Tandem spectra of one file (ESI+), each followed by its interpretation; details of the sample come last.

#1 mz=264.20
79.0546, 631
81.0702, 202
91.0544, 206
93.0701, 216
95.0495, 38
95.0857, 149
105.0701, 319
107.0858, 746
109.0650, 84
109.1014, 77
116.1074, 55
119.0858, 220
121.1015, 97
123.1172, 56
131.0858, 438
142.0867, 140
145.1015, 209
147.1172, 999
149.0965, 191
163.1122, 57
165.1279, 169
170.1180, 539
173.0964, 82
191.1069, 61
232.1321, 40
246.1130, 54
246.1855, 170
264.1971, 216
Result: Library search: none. Formula: undetermined. Low-mass fragments fit 116.1074 C6H14NO+. RT 502 s.

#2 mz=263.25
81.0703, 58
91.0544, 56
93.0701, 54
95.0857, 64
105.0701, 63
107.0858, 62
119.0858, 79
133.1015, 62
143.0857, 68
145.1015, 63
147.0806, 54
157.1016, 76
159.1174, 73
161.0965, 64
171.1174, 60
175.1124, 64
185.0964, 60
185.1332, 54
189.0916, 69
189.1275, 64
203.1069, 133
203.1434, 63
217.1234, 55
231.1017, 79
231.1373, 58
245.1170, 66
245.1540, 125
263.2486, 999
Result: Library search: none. Formula: undetermined. Low-mass fragments fit 133.1015 C10H13+, 119.0858 C9H11+, 107.0858 C8H11+, 105.0701 C8H9+, 95.0857 C7H11+, 93.0701 C7H9+, 91.0544 C7H7+, 81.0703 C6H9+. Commonly read as 91.0544 (benzyl or tropylium), though other structures fit. RT 504 s.

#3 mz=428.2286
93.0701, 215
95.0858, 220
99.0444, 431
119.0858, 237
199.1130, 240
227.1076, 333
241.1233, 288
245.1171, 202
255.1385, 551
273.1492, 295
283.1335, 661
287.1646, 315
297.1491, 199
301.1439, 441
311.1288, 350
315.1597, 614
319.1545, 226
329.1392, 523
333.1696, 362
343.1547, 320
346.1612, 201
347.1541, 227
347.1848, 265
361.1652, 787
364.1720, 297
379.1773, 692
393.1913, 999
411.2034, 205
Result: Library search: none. Formula: undetermined. Low-mass fragments fit 119.0858 C9H11+, 99.0444 C5H7O2+, 95.0858 C7H11+, 93.0701 C7H9+. RT 503 s.

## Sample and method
Source given for the study: environmental samples
Mass spectrometer: Q Exactive
This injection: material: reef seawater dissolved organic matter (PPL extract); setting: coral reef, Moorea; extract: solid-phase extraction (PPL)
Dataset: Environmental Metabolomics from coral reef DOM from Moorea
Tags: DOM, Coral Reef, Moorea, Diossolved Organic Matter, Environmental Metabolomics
